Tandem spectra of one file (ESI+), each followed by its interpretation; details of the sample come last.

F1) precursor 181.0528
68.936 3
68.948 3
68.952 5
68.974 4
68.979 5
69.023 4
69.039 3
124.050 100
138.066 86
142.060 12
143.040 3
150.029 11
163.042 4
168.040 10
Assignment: No annotation. Eluted at 77 s.

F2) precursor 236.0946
68.947 7
68.951 7
68.966 11
68.969 9
68.972 7
68.977 7
69.001 9
69.006 8
91.866 8
130.049 16 C5H8NO3+
143.037 7
164.037 11 C5H10NO3S+ (loss of C4H8O)
191.771 6
218.084 100 C9H16NO3S+ (loss of H2O)
Assignment: Best ion formula, uncertain: C9H18NO4S+. Eluted at 241 s.

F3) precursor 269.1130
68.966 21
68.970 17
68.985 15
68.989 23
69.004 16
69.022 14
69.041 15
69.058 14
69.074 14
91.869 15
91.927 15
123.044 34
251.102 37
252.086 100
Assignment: Ion formula C12H17N2O5+; adduct and structure open. Some main peaks are unassigned, so the spectrum may be mixed. Eluted at 282 s.

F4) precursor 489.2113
143.033 10
191.820 6
191.838 9
191.865 6
191.991 7
262.804 6
277.160 6
295.169 19 C20H23O2+
307.675 7
313.179 100 C20H25O3+
316.991 6
343.254 8
467.202 17
474.895 6
Assignment: Best ion formula, uncertain: C26H33O9+. Eluted at 400 s.

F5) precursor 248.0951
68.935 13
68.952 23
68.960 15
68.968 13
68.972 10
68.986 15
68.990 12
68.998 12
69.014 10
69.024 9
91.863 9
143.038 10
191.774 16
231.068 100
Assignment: Mass differences fit NH3 to 231.068. Eluted at 193 s.

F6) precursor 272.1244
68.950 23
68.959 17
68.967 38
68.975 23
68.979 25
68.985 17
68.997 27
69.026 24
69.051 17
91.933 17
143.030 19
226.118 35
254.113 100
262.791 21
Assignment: Best ion formula, uncertain: C11H18N3O5+. A better scan would help confirm this. Some main peaks are unassigned, so the spectrum may be mixed. Eluted at 193 s.

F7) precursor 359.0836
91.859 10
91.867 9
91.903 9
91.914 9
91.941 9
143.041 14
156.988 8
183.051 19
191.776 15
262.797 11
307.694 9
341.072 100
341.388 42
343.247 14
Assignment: Mass differences fit H2O to 341.072, C6H8O6 to 183.051. Eluted at 88 s.

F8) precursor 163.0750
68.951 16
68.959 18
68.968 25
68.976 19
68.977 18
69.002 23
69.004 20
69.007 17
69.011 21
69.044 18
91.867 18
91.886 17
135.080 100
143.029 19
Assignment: Best ion formula, uncertain: C10H11O2+. Some main peaks are unassigned, so the spectrum may be mixed. Eluted at 594 s.

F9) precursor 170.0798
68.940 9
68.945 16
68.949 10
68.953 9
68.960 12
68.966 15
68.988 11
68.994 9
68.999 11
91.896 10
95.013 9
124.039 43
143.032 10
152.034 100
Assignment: Mass differences fit C2H6O to 124.039. Eluted at 175 s.

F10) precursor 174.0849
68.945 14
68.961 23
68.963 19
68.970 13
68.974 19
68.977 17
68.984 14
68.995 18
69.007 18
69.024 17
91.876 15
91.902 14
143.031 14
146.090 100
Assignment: Mass differences fit CO to 146.090. Eluted at 220 s.

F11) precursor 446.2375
143.031 6
170.975 4
173.066 10
191.805 7
191.821 6
235.169 100 C15H23O2+
262.807 7
316.675 4
343.253 8
353.197 14
393.187 8
411.200 17 C21H31O8+ (loss of H2O + NH3)
429.210 9 C21H33O9+ (loss of NH3)
430.089 12
Assignment: Best ion formula, uncertain: C21H36NO9+. Eluted at 457 s.

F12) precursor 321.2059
91.875 10
91.887 8
91.906 9
91.932 11
91.958 9
143.027 8
173.063 11
191.799 9
191.874 8
203.070 9
204.073 20
262.804 9
285.183 8
303.195 100 C19H27O3+ (loss of H2O)
Assignment: C19H29O4+; most likely C19H28O4 as [M+H]+. No structure assigned. Eluted at 414 s.

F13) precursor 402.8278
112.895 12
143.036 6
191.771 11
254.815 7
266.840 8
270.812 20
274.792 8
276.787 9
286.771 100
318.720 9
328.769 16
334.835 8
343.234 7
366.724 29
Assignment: Reads as inorganic or metal-containing ion. Eluted at 56 s.

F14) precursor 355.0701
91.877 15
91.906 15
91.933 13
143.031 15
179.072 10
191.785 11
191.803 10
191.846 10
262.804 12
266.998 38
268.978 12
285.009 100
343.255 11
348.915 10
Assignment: Reads as inorganic or metal-containing ion. Eluted at 294 s.

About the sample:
Organism or sample type: Homo sapiens
Mass spectrometer: LTQ Orbitrap
Treatment: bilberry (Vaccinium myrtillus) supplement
Method: positive ionization, DDA, LTQ Orbitrap
Time: 0 min
Material: urine
Title: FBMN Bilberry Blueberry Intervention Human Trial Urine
